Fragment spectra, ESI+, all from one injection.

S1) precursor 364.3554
moz = 97.1002 rel_int = 62 annotation = C7H13+, moz = 100.0759 rel_int = 58 annotation = C5H10NO+, moz = 107.0886 rel_int = 45, moz = 111.1198 rel_int = 44, moz = 114.0942 rel_int = 72, moz = 121.1029 rel_int = 51 annotation = C9H13+, moz = 122.1081 rel_int = 36, moz = 125.0959 rel_int = 56 annotation = C8H13O+, moz = 128.1112 rel_int = 54, moz = 135.1169 rel_int = 92 annotation = C10H15+, moz = 142.1268 rel_int = 47, moz = 149.1317 rel_int = 135 annotation = C11H17+, moz = 153.1281 rel_int = 62 annotation = C10H17O+, moz = 167.1405 rel_int = 54, moz = 184.1706 rel_int = 46 annotation = C11H22NO+ loss of C13H24, moz = 196.1681 rel_int = 36 annotation = C12H22NO+ loss of C12H24, moz = 198.1848 rel_int = 52 annotation = C12H24NO+ loss of C12H22, moz = 247.2428 rel_int = 82 annotation = C18H31+ loss of C6H15NO, moz = 248.2439 rel_int = 44, moz = 265.2359 rel_int = 41, moz = 282.2794 rel_int = 303 annotation = C18H36NO+ loss of C6H10, moz = 364.3568 rel_int = 999 annotation = C24H46NO+ (precursor)
Annotation: Tentatively the lipid FA 18:1 amide of cyclohexylamine (C24H45NO, [M+H]+). Eluted at 489 s.

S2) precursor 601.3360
moz = 98.9874 rel_int = 57, moz = 109.1051 rel_int = 52, moz = 140.0579 rel_int = 58, moz = 155.0125 rel_int = 236, moz = 173.0224 rel_int = 52, moz = 219.1047 rel_int = 31, moz = 233.0731 rel_int = 31, moz = 250.0858 rel_int = 34, moz = 261.0371 rel_int = 126, moz = 262.1586 rel_int = 31, moz = 267.2672 rel_int = 45 annotation = C18H35O+, moz = 301.1417 rel_int = 56, moz = 317.0553 rel_int = 33, moz = 317.0978 rel_int = 58, moz = 335.0850 rel_int = 30, moz = 337.0683 rel_int = 40, moz = 341.3032 rel_int = 999 annotation = C21H41O3+, moz = 342.2183 rel_int = 35, moz = 342.3045 rel_int = 204, moz = 343.3121 rel_int = 56, moz = 375.1157 rel_int = 47, moz = 430.3062 rel_int = 40
Annotation: Probably LPI 18:0, C27H53O12P, as [M+H]+. Eluted at 401 s.

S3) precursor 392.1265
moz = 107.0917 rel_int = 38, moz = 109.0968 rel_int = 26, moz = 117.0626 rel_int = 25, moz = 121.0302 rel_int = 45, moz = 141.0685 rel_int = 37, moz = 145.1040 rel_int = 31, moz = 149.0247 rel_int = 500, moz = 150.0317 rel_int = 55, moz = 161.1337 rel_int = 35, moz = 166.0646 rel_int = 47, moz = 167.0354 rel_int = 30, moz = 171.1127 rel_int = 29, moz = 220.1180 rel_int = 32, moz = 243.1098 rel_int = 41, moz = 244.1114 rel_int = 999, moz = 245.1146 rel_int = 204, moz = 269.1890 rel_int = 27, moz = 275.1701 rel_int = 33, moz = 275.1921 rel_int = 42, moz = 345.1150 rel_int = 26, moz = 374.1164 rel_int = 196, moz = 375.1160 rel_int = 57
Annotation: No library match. Candidate ion formulas, none certain: C18H22N3O5S+ (score 0.65, explains 80%). Top candidate: [M+H]+ of C18H21N3O5S. Under C18H22N3O5S+: fragment formulas: 374.1164 C18H20N3O4S+, 244.1114 C10H18N3O2S+, 149.0247 C8H5O3+. Neutral losses: H2O to 374.1164. Eluted at 361 s.

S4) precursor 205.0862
moz = 121.0323 rel_int = 307, moz = 122.0376 rel_int = 41, moz = 131.0005 rel_int = 40, moz = 149.0233 rel_int = 999 annotation = C8H5O3+ loss of C4H8, moz = 150.0269 rel_int = 104, moz = 203.0762 rel_int = 53
Annotation: Ion formula C12H13O3+; adduct and structure open. This scan alone may not settle the call. Eluted at 380 s.

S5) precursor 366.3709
moz = 102.0875 rel_int = 36, moz = 116.1093 rel_int = 30, moz = 121.1055 rel_int = 16, moz = 122.0537 rel_int = 14, moz = 144.1454 rel_int = 13, moz = 184.8809 rel_int = 25, moz = 234.9531 rel_int = 18, moz = 284.2043 rel_int = 18, moz = 284.2925 rel_int = 999 annotation = C18H38NO+ loss of C6H10, moz = 285.3015 rel_int = 213, moz = 286.3001 rel_int = 29, moz = 364.3662 rel_int = 18, moz = 366.3696 rel_int = 264
Annotation: Likely N-cyclohexyloctadecanamide, CCCCCCCCCCCCCCCCCC(=O)NC1CCCCC1 or a close isomer (C24H47NO, [M+H]+). Class: Fatty Acyls. Eluted at 510 s.
Ranked candidates for C24H47NO [M+H]+: N-cyclohexyloctadecanamide, CCCCCCCCCCCCCCCCCC(=O)NC1CCCCC1, p=0.77; not listed, p=0.23

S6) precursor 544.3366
moz = 104.1077 rel_int = 87 annotation = C5H14NO+, moz = 142.0701 rel_int = 16, moz = 143.0766 rel_int = 26, moz = 146.9832 rel_int = 72, moz = 173.1244 rel_int = 15, moz = 175.0340 rel_int = 30, moz = 219.1046 rel_int = 16, moz = 220.0163 rel_int = 17, moz = 220.0567 rel_int = 41, moz = 220.1127 rel_int = 999 annotation = C16H14N+, moz = 221.1167 rel_int = 129, moz = 230.1348 rel_int = 16, moz = 242.1626 rel_int = 16, moz = 327.0562 rel_int = 17, moz = 327.0799 rel_int = 24, moz = 328.0721 rel_int = 20, moz = 339.2953 rel_int = 56, moz = 485.1664 rel_int = 24, moz = 485.2666 rel_int = 211 annotation = C23H43NaO7P+ loss of C3H9N, moz = 486.2678 rel_int = 63, moz = 542.2521 rel_int = 15, moz = 544.3310 rel_int = 31
Annotation: C26H52NNaO7P+; most likely C26H52NO7P as [M+Na]+. No structure assigned. Class: Glycerophospholipids. This scan alone may not settle the call. Eluted at 364 s.

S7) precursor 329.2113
moz = 131.0877 rel_int = 43, moz = 145.0636 rel_int = 46 annotation = C10H9O+ loss of C11H20O2, moz = 147.0883 rel_int = 48, moz = 149.0898 rel_int = 34, moz = 152.0590 rel_int = 45, moz = 153.0654 rel_int = 43, moz = 157.0604 rel_int = 34, moz = 171.0819 rel_int = 154 annotation = C12H11O+ loss of C9H18O2, moz = 187.1125 rel_int = 999 annotation = C13H15O+ loss of C8H14O2, moz = 188.1167 rel_int = 188, moz = 199.1133 rel_int = 117 annotation = C14H15O+ loss of C7H14O2, moz = 209.1395 rel_int = 32, moz = 213.1280 rel_int = 290 annotation = C15H17O+ loss of C6H12O2, moz = 214.1301 rel_int = 34, moz = 215.0317 rel_int = 46, moz = 226.1262 rel_int = 48, moz = 227.1477 rel_int = 140, moz = 229.1024 rel_int = 28, moz = 233.0406 rel_int = 47, moz = 269.1910 rel_int = 48 annotation = C19H25O+ loss of C2H4O2, moz = 327.0718 rel_int = 76, moz = 329.2095 rel_int = 28 annotation = C21H29O3+ (precursor)
Annotation: Tentative composition C21H29O3+. This scan alone may not settle the call. Eluted at 396 s.
Ranked candidates for C21H28O3 [M+H]+: methyl 7-oxodehydroabietate, COC(=O)C1(C)CCCC2(C)c3ccc(C(C)C)cc3C(=O)CC12, p=0.28; COC(=O)C1(C)CCCC2(C)c3cc(O)c(C(C)C)cc3C=CC12, p=0.06; CCC1(C(=O)O)CCCC2(C)c3ccc(C(C)C)cc3C(=O)CC12, p=0.03; not listed, p=0.63

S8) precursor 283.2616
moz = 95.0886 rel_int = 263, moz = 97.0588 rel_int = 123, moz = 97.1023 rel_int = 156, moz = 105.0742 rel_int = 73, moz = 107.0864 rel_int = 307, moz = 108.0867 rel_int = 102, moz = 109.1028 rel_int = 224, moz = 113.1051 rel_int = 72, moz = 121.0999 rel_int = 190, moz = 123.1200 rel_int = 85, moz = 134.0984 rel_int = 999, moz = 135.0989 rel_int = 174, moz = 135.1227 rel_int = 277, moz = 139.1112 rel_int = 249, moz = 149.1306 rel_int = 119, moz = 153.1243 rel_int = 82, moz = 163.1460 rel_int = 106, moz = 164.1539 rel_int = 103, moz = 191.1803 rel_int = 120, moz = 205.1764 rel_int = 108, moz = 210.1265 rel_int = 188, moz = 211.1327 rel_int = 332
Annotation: Tentative composition C18H35O2+. Eluted at 455 s.

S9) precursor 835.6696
moz = 146.9828 rel_int = 72, moz = 147.9743 rel_int = 39, moz = 184.0715 rel_int = 999, moz = 185.0711 rel_int = 92, moz = 206.0486 rel_int = 44, moz = 226.9508 rel_int = 86, moz = 270.9795 rel_int = 41, moz = 393.2867 rel_int = 36, moz = 514.4581 rel_int = 68, moz = 560.2659 rel_int = 66, moz = 638.4353 rel_int = 72, moz = 650.5887 rel_int = 77, moz = 652.6038 rel_int = 373, moz = 653.5988 rel_int = 121, moz = 697.5420 rel_int = 59, moz = 774.5720 rel_int = 39, moz = 776.4819 rel_int = 56, moz = 776.5958 rel_int = 373 annotation = C44H84NNaO6P+ loss of C3H9N, moz = 777.5317 rel_int = 73, moz = 777.6060 rel_int = 176, moz = 778.6029 rel_int = 83, moz = 835.6639 rel_int = 137 annotation = C47H93N2NaO6P+ (precursor)
Annotation: Ion formula C47H93N2NaO6P+; adduct and structure open. Class: Sphingolipids. Eluted at 499 s.

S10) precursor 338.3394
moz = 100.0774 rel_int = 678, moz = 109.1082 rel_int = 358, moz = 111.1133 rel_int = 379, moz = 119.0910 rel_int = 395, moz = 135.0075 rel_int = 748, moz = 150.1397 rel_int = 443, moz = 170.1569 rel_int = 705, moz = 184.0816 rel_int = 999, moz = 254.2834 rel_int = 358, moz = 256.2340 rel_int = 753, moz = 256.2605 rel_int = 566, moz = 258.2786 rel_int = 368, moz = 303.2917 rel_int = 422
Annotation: Ion formula C22H44NO+; adduct and structure open. This scan alone may not settle the call. Eluted at 517 s.

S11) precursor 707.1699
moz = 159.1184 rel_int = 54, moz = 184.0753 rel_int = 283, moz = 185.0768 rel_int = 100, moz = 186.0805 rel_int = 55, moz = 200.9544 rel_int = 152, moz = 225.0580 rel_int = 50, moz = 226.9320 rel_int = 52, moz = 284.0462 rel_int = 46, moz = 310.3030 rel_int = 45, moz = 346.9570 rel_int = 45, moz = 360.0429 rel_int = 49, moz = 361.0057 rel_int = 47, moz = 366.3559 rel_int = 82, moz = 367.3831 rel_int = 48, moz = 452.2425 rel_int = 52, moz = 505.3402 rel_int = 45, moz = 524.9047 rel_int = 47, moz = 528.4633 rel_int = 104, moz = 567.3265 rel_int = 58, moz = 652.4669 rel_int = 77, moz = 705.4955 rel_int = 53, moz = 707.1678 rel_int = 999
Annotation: Likely siloxane background ion. This scan alone may not settle the call. Eluted at 514 s.

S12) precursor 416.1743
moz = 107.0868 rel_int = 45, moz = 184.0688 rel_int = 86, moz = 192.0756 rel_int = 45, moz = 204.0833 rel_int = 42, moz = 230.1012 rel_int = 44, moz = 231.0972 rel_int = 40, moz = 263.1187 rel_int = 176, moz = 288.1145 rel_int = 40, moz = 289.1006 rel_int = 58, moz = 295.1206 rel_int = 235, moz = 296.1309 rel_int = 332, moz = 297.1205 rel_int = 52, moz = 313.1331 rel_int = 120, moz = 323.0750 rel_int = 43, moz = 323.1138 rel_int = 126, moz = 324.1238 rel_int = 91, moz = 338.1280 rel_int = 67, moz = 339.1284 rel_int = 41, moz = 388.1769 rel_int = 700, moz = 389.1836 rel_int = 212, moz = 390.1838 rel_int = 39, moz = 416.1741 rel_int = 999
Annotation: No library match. No confident formula. Fragments with one fitting formula: 107.0868 C8H11+. Eluted at 428 s.

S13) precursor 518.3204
moz = 104.1072 rel_int = 296 annotation = C5H14NO+, moz = 105.1115 rel_int = 47, moz = 126.0205 rel_int = 82, moz = 146.9817 rel_int = 155 annotation = C2H5NaO4P+, moz = 184.0744 rel_int = 200, moz = 185.1324 rel_int = 53 annotation = C14H17+, moz = 199.1462 rel_int = 46, moz = 208.0664 rel_int = 72, moz = 209.1348 rel_int = 50 annotation = C16H17+, moz = 213.1650 rel_int = 84 annotation = C16H21+, moz = 227.1421 rel_int = 73, moz = 313.2688 rel_int = 304, moz = 314.2693 rel_int = 57, moz = 319.2213 rel_int = 46, moz = 319.2419 rel_int = 69, moz = 337.2488 rel_int = 189, moz = 338.2503 rel_int = 82, moz = 459.2477 rel_int = 999 annotation = C21H41NaO7P+ loss of C3H9N, moz = 460.2502 rel_int = 225, moz = 461.2621 rel_int = 45 annotation = C21H43NaO7P+ loss of C3H7N, moz = 462.2705 rel_int = 191, moz = 463.2735 rel_int = 70
Annotation: C24H50NNaO7P+; most likely C24H50NO7P as [M+Na]+. No structure assigned. Class: Glycerophospholipids. Eluted at 354 s.

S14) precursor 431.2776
moz = 109.1023 rel_int = 14 annotation = C8H13+, moz = 133.1046 rel_int = 11, moz = 141.0709 rel_int = 17 annotation = C11H9+, moz = 145.1056 rel_int = 12, moz = 161.1332 rel_int = 23 annotation = C12H17+, moz = 169.0641 rel_int = 113, moz = 170.0768 rel_int = 11, moz = 181.0346 rel_int = 13, moz = 181.0665 rel_int = 82 annotation = C13H9O+, moz = 182.0700 rel_int = 14, moz = 183.0678 rel_int = 11, moz = 195.0441 rel_int = 14, moz = 199.1524 rel_int = 10, moz = 215.1840 rel_int = 14, moz = 247.1691 rel_int = 9, moz = 252.1350 rel_int = 11, moz = 271.2134 rel_int = 16, moz = 355.2642 rel_int = 16, moz = 379.2827 rel_int = 16, moz = 411.2186 rel_int = 10, moz = 429.2556 rel_int = 26, moz = 431.2744 rel_int = 999 annotation = C24H40NaO5+ (precursor)
Annotation: Ion formula C24H40NaO5+; adduct and structure open. This scan alone may not settle the call. Eluted at 296 s.

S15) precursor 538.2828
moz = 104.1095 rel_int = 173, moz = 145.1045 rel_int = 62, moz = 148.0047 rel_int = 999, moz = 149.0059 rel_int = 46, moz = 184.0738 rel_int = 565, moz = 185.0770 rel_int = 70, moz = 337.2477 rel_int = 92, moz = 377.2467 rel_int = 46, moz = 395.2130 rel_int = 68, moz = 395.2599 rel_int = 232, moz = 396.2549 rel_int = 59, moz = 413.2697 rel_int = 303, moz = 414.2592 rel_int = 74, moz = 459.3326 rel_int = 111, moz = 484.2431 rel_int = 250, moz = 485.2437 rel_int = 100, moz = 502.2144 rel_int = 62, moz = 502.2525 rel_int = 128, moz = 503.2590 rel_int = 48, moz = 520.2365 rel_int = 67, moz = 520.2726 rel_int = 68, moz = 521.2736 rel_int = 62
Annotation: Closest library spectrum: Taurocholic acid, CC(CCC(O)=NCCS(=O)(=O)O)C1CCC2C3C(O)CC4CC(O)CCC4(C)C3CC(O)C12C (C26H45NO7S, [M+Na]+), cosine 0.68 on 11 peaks; too weak to name it. No confident formula. Eluted at 306 s.

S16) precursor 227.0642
moz = 109.0098 rel_int = 14 annotation = C6H5S+ loss of C7H6N2, moz = 118.0556 rel_int = 11, moz = 124.0227 rel_int = 196 annotation = C6H6NS+ loss of C7H5N, moz = 126.0035 rel_int = 9, moz = 135.0154 rel_int = 12, moz = 146.0551 rel_int = 8, moz = 149.0160 rel_int = 67 annotation = C7H5N2S+ loss of C6H6, moz = 150.0247 rel_int = 21, moz = 151.0299 rel_int = 12, moz = 153.0763 rel_int = 8, moz = 166.0770 rel_int = 10, moz = 167.0701 rel_int = 17, moz = 168.0826 rel_int = 13 annotation = C12H10N+ loss of CHNS, moz = 179.0792 rel_int = 9, moz = 194.0873 rel_int = 52, moz = 199.0402 rel_int = 9, moz = 200.0503 rel_int = 14, moz = 201.0444 rel_int = 9, moz = 210.0383 rel_int = 14 annotation = C13H8NS+ loss of NH3, moz = 211.0427 rel_int = 9, moz = 212.0890 rel_int = 8, moz = 227.0638 rel_int = 999 annotation = C13H11N2S+ (precursor)
Annotation: Tentatively N-phenyl-1,3-benzothiazol-2-amine, c1ccc(Nc2nc3ccccc3s2)cc1 (C13H10N2S, [M+H]+). Class: Benzothiazoles. Eluted at 315 s.
Ranked candidates for C13H10N2S [M+H]+: N-phenyl-1,3-benzothiazol-2-amine, c1ccc(Nc2nc3ccccc3s2)cc1, p=0.51; not listed, p=0.49

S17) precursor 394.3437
moz = 134.0966 rel_int = 157 annotation = C9H12N+, moz = 135.1013 rel_int = 11, moz = 322.2523 rel_int = 27 annotation = C23H32N+ loss of C5H12, moz = 323.2568 rel_int = 47, moz = 324.2571 rel_int = 7, moz = 355.2510 rel_int = 7, moz = 394.3438 rel_int = 999 annotation = C28H44N+ (precursor)
Annotation: Likely DODPA, CC(C)(C)CC(C)(C)c1ccc(Nc2ccc(C(C)(C)CC(C)(C)C)cc2)cc1 (C28H43N, [M+H]+). Class: Benzene and substituted derivatives. Eluted at 523 s.
Ranked candidates for C28H43N [M+H]+: DODPA, CC(C)(C)CC(C)(C)c1ccc(Nc2ccc(C(C)(C)CC(C)(C)C)cc2)cc1, p=0.71; CCCCCC(C)(C)c1ccc(Nc2ccc(C(C)(C)CCCCC)cc2)cc1, p=0.12; CCC(C)(C)C(C)(C)c1ccc(Nc2ccc(C(C)(C)C(C)(C)CC)cc2)cc1, p=0.04; not listed, p=0.13

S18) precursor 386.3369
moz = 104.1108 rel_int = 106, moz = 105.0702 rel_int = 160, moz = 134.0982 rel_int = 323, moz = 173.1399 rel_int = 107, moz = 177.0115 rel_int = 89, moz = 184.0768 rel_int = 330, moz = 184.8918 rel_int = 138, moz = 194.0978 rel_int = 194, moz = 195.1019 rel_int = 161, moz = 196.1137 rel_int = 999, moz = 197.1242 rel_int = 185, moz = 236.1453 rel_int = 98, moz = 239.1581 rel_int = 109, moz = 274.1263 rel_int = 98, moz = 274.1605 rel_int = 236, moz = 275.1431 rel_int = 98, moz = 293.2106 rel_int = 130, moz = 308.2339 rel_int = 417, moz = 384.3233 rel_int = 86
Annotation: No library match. Candidate ion formulas, none certain: C21H44N3O3+ (score 0.12, explains 42%). Fragments with one fitting formula: 105.0702 C8H9+. Eluted at 490 s.

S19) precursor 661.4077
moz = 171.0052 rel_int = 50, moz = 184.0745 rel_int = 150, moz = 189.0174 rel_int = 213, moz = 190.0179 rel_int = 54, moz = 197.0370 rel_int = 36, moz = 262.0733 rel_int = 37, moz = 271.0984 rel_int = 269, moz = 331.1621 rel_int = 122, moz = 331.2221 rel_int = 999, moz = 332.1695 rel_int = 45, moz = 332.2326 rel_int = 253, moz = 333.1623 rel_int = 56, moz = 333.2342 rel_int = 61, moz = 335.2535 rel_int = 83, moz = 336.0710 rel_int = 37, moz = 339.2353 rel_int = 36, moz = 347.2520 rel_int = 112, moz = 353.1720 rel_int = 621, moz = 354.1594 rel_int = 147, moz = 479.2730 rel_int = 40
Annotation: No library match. Candidate ion formulas, none certain: C34H62O10P+ (score 0.10, explains 100%). Eluted at 421 s.

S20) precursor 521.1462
moz = 126.0184 rel_int = 123 annotation = C5H4NO3+, moz = 131.0768 rel_int = 93, moz = 147.1192 rel_int = 187, moz = 159.0484 rel_int = 85, moz = 173.0966 rel_int = 93 annotation = C12H13O+, moz = 201.1323 rel_int = 121, moz = 227.1491 rel_int = 125, moz = 250.0773 rel_int = 98, moz = 255.1111 rel_int = 126, moz = 255.2089 rel_int = 105, moz = 272.0679 rel_int = 999 annotation = C16H11NNaO2+, moz = 273.0751 rel_int = 153, moz = 290.0686 rel_int = 165, moz = 318.1030 rel_int = 100, moz = 320.2444 rel_int = 102, moz = 337.2552 rel_int = 120, moz = 338.2528 rel_int = 105, moz = 397.3185 rel_int = 117, moz = 463.2760 rel_int = 85, moz = 464.2626 rel_int = 88, moz = 486.2672 rel_int = 84, moz = 504.3014 rel_int = 112
Annotation: C32H22N2NaO4+; most likely C16H11NO2 as [2M+Na]+. No structure assigned. Another ion of the same compound would help confirm this. Eluted at 311 s.

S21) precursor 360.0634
moz = 132.0853 rel_int = 42, moz = 218.0965 rel_int = 44 annotation = C16H12N+ loss of C4H2N2S2, moz = 223.9954 rel_int = 107, moz = 224.0362 rel_int = 620, moz = 225.0176 rel_int = 43, moz = 225.0463 rel_int = 194, moz = 235.1546 rel_int = 45, moz = 247.0069 rel_int = 46, moz = 256.0221 rel_int = 39, moz = 257.0212 rel_int = 579 annotation = C13H9N2S2+ loss of C7H5N, moz = 258.0204 rel_int = 178, moz = 259.0217 rel_int = 81, moz = 260.1031 rel_int = 39, moz = 357.2476 rel_int = 43, moz = 360.0616 rel_int = 999 annotation = C20H14N3S2+ (precursor)
Annotation: Tentative composition C20H14N3S2+. Eluted at 411 s.

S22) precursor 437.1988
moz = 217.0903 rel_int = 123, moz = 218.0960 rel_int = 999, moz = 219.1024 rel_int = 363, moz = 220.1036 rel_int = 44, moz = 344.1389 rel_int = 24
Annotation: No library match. Candidate ion formulas, none certain: C26H30ClN2O2+ (score 0.31, explains 100%). Eluted at 451 s.

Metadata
Source given for the study: animalia
Mass spectrometer: maXis
Preparation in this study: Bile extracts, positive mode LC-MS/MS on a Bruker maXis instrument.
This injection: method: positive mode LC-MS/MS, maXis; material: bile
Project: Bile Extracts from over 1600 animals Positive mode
Keywords: Bile Acids, Animals, Bile Salts
